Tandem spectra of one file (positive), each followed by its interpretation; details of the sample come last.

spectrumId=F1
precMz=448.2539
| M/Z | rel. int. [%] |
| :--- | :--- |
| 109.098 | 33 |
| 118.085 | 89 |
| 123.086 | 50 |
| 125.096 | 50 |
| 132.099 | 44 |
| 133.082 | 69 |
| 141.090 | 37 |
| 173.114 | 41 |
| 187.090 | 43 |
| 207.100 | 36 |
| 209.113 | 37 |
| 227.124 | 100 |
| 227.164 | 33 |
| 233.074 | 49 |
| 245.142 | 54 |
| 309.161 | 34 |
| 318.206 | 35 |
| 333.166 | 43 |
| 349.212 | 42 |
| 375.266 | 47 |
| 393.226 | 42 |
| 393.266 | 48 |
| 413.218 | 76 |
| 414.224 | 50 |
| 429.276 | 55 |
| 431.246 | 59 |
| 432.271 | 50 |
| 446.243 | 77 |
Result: Ion formula probably C21H38NO9+. Another ion of the same compound would help confirm this. Much of the strong signal is not assigned to this ion. Elutes at 4.2 min.

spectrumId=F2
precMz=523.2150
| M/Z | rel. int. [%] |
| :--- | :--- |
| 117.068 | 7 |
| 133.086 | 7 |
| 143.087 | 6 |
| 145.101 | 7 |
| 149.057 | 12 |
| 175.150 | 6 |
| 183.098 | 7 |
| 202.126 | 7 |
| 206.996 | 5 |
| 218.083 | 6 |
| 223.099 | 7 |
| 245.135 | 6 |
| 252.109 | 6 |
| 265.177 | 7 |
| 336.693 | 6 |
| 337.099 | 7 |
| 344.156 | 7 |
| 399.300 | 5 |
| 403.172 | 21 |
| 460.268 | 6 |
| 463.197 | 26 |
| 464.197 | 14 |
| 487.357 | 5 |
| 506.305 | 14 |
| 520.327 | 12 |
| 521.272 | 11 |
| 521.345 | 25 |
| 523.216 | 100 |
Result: Ion formula probably C24H36NaO11+. Elutes at 4.6 min.

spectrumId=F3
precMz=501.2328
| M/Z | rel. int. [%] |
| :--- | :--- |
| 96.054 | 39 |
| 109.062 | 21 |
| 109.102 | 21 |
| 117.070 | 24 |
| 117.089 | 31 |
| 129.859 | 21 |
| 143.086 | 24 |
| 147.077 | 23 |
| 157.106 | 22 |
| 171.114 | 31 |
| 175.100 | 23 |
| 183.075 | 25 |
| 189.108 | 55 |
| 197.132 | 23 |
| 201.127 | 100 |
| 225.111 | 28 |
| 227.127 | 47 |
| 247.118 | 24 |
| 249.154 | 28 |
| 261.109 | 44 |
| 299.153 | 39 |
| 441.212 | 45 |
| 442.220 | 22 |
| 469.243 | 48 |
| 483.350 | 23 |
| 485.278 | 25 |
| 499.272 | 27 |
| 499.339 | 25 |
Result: Ion formula probably C24H37O11+. Another ion of the same compound would help confirm this. Much of the strong signal is not assigned to this ion. Elutes at 4.6 min.

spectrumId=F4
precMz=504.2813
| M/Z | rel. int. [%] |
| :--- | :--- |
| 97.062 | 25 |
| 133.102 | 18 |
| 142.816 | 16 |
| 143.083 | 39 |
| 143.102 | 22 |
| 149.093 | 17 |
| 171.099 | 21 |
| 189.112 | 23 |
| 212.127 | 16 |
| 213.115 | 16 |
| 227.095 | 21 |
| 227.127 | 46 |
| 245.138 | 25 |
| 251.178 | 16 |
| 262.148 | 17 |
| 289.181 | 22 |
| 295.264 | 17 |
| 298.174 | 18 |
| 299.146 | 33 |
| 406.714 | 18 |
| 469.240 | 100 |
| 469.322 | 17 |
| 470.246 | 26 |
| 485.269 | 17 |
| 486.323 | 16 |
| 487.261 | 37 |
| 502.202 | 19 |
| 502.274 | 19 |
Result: Precursor loses H2O + NH3 to 469.240. Elutes at 4.6 min.

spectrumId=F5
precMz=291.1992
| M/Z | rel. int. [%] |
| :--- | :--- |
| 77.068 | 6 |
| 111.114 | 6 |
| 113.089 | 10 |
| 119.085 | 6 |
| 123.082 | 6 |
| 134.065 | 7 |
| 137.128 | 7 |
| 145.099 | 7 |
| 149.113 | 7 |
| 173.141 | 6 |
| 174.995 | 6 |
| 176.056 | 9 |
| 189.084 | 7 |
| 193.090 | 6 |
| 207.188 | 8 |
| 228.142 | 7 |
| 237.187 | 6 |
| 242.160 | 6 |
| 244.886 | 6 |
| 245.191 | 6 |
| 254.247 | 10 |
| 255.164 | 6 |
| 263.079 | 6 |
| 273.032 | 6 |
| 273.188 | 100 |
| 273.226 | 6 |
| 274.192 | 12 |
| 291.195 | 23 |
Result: Precursor loses H2O to 273.188. Elutes at 4.9 min.

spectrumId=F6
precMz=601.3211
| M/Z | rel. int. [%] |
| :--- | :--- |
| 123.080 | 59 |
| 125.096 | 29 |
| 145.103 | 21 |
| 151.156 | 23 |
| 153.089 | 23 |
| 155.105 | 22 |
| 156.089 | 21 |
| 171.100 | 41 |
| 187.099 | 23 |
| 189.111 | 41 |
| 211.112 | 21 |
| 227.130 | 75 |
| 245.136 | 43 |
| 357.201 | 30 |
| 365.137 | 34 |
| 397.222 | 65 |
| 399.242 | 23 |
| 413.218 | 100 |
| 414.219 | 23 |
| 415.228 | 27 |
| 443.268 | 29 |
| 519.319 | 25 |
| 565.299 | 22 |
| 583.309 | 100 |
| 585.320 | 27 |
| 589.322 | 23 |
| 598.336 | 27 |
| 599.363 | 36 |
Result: Precursor loses H2O to 583.309, 2 H2O to 565.299. By mass alone: 125.096 C8H13O+. Elutes at 5.2 min.

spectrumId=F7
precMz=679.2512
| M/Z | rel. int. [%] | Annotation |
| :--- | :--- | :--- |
| 149.058 | 4 |  |
| 149.094 | 6 |  |
| 167.120 | 4 |  |
| 177.123 | 5 | C7H17N2O3+ |
| 223.133 | 8 | C13H19O3+ |
| 227.122 | 4 | C7H19N2O6+ |
| 289.171 | 5 |  |
| 292.228 | 4 |  |
| 315.124 | 4 |  |
| 337.105 | 58 |  |
| 338.108 | 18 |  |
| 357.237 | 4 |  |
| 361.231 | 4 |  |
| 363.175 | 5 |  |
| 364.210 | 4 |  |
| 365.136 | 100 |  |
| 365.230 | 4 |  |
| 366.142 | 20 |  |
| 366.194 | 5 | C25H24N3+ |
| 367.141 | 8 |  |
| 369.193 | 6 |  |
| 617.427 | 4 |  |
| 627.417 | 5 |  |
| 645.454 | 5 |  |
| 663.448 | 4 |  |
| 676.329 | 4 |  |
| 677.388 | 4 |  |
| 677.438 | 5 |  |
Result: Ion formula probably C36H35N6O8+. Estimated probability 0.54. Elutes at 5.6 min.

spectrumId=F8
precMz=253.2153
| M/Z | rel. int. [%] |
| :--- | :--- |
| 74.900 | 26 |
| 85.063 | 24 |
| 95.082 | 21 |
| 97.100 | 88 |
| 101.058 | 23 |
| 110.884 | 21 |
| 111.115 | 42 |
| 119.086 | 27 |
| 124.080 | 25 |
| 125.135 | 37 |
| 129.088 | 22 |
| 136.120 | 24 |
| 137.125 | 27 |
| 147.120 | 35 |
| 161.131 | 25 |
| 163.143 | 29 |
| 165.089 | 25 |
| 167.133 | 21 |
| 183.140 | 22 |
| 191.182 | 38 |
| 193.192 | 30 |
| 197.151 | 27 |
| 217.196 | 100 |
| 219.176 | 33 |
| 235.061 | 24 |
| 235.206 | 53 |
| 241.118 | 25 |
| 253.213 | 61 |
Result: Precursor loses C4H8 to 197.151. By mass alone: 111.115 C8H15+, 97.100 C7H13+. Elutes at 5.7 min.

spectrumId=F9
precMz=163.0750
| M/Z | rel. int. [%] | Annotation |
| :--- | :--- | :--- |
| 91.051 | 3 |  |
| 92.054 | 4 |  |
| 99.121 | 4 |  |
| 105.033 | 63 | C7H5O+ |
| 106.038 | 4 |  |
| 117.958 | 4 |  |
| 119.965 | 5 |  |
| 142.168 | 5 |  |
| 148.996 | 2 |  |
| 155.860 | 4 |  |
| 163.075 | 100 | precursor |
Result: The ion is C10H11O2+. A better scan would help confirm this. Estimated probability 0.95. Elutes at 6.0 min.
Structure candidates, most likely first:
  Allyl benzoate, C=CCOC(=O)c1ccccc1 as [M+H]+ (34%)
  Benzoylacetone, CC(=O)CC(=O)c1ccccc1 as [M+H]+ (10%)
  3-hydroxypropyl benzoate, O=C(OCCCO)c1ccccc1 as [M+H-H2O]+ (5%)
  not listed (51%)

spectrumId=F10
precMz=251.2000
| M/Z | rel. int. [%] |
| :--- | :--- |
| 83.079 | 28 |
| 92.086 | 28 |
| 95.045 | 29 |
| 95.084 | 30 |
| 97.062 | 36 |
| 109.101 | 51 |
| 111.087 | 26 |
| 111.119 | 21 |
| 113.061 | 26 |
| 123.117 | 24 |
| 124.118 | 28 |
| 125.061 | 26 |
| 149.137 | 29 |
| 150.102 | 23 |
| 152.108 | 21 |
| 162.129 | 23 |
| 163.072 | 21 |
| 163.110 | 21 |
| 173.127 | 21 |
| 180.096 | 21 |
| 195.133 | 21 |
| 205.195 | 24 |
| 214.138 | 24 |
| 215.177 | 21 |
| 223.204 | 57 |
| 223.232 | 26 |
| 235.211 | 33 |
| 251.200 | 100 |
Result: Ion formula probably C16H27O2+. Much of the strong signal is not assigned to this ion. Elutes at 6.3 min.

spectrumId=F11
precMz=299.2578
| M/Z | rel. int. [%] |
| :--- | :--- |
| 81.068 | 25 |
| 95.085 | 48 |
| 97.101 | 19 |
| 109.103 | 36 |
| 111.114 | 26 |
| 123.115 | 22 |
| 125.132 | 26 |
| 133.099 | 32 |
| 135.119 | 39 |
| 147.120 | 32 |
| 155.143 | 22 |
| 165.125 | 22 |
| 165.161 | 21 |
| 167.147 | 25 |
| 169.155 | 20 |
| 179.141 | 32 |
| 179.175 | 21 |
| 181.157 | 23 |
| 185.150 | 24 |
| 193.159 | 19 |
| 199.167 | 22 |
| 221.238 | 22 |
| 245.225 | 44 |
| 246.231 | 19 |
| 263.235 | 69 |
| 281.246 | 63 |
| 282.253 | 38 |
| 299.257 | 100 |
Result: The ion is C18H35O3+. Elutes at 6.9 min.

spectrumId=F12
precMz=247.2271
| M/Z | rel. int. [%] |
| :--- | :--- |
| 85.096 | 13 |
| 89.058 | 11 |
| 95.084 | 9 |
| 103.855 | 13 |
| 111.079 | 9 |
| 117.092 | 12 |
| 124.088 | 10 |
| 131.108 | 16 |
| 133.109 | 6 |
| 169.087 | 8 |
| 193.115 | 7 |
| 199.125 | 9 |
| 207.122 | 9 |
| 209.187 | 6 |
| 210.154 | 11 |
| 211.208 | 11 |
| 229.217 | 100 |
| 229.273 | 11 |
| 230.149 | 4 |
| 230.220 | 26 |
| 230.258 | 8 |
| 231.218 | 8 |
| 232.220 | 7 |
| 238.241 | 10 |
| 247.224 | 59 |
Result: Ion formula probably C14H31O3+. Another ion of the same compound would help confirm this. Elutes at 7.1 min.

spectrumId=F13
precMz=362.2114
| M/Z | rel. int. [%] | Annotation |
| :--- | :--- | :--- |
| 89.059 | 7 |  |
| 91.057 | 4 |  |
| 103.076 | 6 |  |
| 104.045 | 4 |  |
| 105.033 | 45 | C7H5O+ |
| 106.036 | 5 |  |
| 125.134 | 4 |  |
| 133.083 | 5 |  |
| 147.068 | 4 |  |
| 151.097 | 7 |  |
| 157.029 | 4 |  |
| 163.027 | 4 |  |
| 163.075 | 100 | C10H11O2+ |
| 164.077 | 20 |  |
| 165.078 | 7 |  |
| 176.059 | 4 |  |
| 179.083 | 4 |  |
| 203.072 | 8 |  |
| 204.079 | 20 | C15H10N+ from *C(C#N)=C(c1ccccc1)c1ccccc1 |
| 222.087 | 4 |  |
| 232.076 | 35 | C16H10NO+ from *C(=O)C(C#N)=C(c1ccccc1)c1ccccc1 |
| 233.081 | 9 |  |
| 234.088 | 4 |  |
| 250.087 | 36 | C16H12NO2+ from *OC(=O)C(C#N)=C(c1ccccc1)c1ccccc1 |
| 251.089 | 11 |  |
| 268.069 | 4 |  |
| 345.289 | 4 |  |
| 347.314 | 9 |  |
Result: [M+H]+ of C24H27NO2, probably Octocrylene, CCCCC(CC)COC(=O)C(C#N)=C(c1ccccc1)c1ccccc1. Estimated probability 0.84. Elutes at 7.4 min.
Structure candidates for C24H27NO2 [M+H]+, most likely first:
  Octocrylene, CCCCC(CC)COC(=O)C(C#N)=C(c1ccccc1)c1ccccc1 (84%)
  octan-2-yl 2-cyano-3,3-diphenylprop-2-enoate, CCCCCCC(C)OC(=O)C(C#N)=C(c1ccccc1)c1ccccc1 (5%)
  not listed (11%)

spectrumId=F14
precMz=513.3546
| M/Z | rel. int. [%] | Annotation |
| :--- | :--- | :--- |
| 125.094 | 9 | C6H14NaO+ |
| 131.068 | 8 |  |
| 135.043 | 8 | C8H7O2+ |
| 177.113 | 12 |  |
| 212.135 | 8 |  |
| 221.143 | 9 |  |
| 282.276 | 8 |  |
| 283.175 | 9 |  |
| 324.190 | 8 |  |
| 385.234 | 9 | C22H34NaO4+ |
| 397.270 | 91 | C24H38NaO3+ |
| 398.277 | 36 | C24H39NaO3+• |
| 415.283 | 16 | C26H39O4+ |
| 435.374 | 8 |  |
| 439.280 | 12 | C26H40NaO4+ |
| 440.287 | 9 | C26H41NaO4+• |
| 454.297 | 12 |  |
| 455.309 | 27 | C27H44NaO4+ |
| 456.311 | 12 |  |
| 481.362 | 9 |  |
| 493.406 | 16 |  |
| 495.388 | 9 |  |
| 496.308 | 8 |  |
| 510.311 | 9 |  |
| 510.387 | 10 |  |
| 510.422 | 11 |  |
| 511.324 | 21 |  |
| 513.352 | 100 | precursor |
Result: Ion formula probably C30H50NaO5+. A better scan would help confirm this. Estimated probability 0.78. Elutes at 7.4 min.
Structure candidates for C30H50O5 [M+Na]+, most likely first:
  Cycloastragenol, CC(C)(O)C1CCC(C)(C2C(O)CC3(C)C4CC(O)C5C(C)(C)C(O)CCC56CC46CCC23C)O1 (17%)
  not listed (83%)

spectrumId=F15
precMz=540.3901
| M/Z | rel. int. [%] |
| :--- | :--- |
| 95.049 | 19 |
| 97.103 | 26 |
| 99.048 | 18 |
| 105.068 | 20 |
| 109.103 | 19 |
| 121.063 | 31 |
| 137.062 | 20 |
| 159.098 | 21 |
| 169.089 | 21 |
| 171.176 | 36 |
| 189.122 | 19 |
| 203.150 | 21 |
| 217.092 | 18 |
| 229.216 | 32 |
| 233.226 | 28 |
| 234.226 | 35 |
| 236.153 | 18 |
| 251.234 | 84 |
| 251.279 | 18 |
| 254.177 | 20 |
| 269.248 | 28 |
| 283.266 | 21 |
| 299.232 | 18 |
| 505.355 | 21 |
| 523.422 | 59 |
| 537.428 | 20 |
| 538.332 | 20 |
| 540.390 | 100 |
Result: Ion formula probably C30H54NO7+. Much of the strong signal is not assigned to this ion. Elutes at 7.5 min.

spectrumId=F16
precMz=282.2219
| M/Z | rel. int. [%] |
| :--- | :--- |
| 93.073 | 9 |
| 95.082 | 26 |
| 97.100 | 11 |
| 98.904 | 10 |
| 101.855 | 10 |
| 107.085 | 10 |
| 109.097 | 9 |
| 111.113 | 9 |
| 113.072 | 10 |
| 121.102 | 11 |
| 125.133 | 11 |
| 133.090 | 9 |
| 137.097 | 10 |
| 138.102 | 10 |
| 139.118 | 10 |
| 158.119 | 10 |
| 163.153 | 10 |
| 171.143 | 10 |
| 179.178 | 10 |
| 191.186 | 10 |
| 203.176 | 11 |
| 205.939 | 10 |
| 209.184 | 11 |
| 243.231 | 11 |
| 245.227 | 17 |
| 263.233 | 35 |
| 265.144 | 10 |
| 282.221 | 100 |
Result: By mass alone: 107.085 C8H11+, 97.100 C7H13+. Elutes at 7.6 min.

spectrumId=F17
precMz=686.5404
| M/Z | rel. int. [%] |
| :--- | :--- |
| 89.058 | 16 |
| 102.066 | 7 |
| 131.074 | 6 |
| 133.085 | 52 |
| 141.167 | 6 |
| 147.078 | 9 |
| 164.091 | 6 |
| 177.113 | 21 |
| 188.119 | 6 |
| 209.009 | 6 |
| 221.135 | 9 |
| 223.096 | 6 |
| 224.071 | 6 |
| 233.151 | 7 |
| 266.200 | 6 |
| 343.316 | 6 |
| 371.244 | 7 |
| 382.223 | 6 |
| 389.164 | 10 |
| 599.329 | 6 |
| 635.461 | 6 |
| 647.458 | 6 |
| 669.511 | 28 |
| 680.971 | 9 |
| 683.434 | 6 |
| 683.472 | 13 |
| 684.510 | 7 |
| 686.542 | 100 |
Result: Ion formula probably C35H76NO11+. Elutes at 7.7 min.

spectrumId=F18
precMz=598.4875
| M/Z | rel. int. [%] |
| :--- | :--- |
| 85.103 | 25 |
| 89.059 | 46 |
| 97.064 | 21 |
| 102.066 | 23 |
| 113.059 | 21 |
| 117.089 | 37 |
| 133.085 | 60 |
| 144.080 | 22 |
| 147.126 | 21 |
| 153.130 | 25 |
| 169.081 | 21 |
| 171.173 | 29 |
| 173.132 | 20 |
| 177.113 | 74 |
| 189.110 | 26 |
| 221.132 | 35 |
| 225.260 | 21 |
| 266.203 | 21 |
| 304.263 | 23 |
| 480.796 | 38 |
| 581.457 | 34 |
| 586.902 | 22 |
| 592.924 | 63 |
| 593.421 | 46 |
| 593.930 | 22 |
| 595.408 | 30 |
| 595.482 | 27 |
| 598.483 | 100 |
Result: Ion formula probably C31H68NO9+. Elutes at 7.8 min.

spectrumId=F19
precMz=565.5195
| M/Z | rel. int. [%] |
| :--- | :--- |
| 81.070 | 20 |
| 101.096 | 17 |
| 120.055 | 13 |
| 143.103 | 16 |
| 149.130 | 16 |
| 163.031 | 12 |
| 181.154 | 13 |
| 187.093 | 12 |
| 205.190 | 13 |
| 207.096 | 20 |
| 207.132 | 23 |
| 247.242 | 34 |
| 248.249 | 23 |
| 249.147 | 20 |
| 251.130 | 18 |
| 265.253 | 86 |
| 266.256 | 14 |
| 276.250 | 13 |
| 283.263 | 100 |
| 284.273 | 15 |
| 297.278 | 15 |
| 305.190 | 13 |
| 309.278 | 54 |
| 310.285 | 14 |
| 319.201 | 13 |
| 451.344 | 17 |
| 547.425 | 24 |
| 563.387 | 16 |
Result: The ion is C36H69O4+. Elutes at 7.9 min.

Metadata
Organism: Homo sapiens
Acquired on: maXis
Preparation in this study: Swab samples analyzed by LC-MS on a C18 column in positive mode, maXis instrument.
Method: C18 column, positive mode, maXis
Material: skin swab, chest
Dataset: Surferbiome London
Keywords: surferbiome, american gut
